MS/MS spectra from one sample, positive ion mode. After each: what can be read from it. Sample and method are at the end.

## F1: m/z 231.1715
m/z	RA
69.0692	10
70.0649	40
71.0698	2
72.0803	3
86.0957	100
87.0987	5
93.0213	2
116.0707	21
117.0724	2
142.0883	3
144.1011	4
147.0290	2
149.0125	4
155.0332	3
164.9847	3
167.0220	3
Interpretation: Tentatively H-Ile-Val-OH, CCC(C)C(N)C(=O)NC(C(=O)O)C(C)C or a related isomer (C11H22N2O3, [M+H]+). Class: Carboxylic acids and derivatives. RT = 41 s.
Possible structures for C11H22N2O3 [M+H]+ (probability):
  11% H-Ile-Val-OH, CCC(C)C(N)C(=O)NC(C(=O)O)C(C)C
  9% Leucylvaline, CC(C)CC(N)C(=O)NC(C(=O)O)C(C)C
  80% other
Assigned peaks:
  69.0692 C5H9+ (loss of C6H14N2O3)
  70.0649 C4H8N+ (loss of C7H15NO3)
  86.0957 C5H12N+ (loss of C6H11NO3)
  116.0707 C5H10NO2+ (loss of C6H13NO)

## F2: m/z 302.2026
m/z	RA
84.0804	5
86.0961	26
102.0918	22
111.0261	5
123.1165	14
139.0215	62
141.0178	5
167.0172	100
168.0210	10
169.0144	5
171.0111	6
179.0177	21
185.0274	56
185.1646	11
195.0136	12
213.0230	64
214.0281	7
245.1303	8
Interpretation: Fragments with one fitting formula: 102.0918 C5H12NO+, 86.0961 C5H12N+, 84.0804 C5H10N+. Possible markers: 86.0961 (leucine or isoleucine immonium). RT = 49 s

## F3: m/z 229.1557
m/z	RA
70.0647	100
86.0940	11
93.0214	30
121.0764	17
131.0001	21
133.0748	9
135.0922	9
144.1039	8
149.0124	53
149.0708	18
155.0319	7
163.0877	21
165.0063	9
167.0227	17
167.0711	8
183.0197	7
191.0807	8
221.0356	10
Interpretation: Likely formula C11H20N2O3 ([M+H]+, ion C11H21N2O3+). Class: Carboxylic acids and derivatives. RT = 40 s.
Assigned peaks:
  70.0647 C4H8N+ (loss of C7H13NO3)
  93.0214 C5H3NO+•
  121.0764 C7H9N2+ (loss of C4H12O3)
  135.0922 C8H11N2+ (loss of C3H10O3)
  149.0708 C8H9N2O+ (loss of C3H12O2)
  163.0877 C9H11N2O+ (loss of C2H10O2)

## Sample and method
Source given for the study: food metagenome
Acquired on: maXis
Extract: methanol
Time: day 90 of fermentation
Strain: apple variety Granny
Method: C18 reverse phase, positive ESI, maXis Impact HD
Latitude and longitude as deposited: 33.09 N, 116.64 W
Material: particulate matter from fermenting juice
Title: GFOP - Food - Plate1-26;28
Keywords: Food, Global FoodOmics, GFOP, Beverage
MassIVE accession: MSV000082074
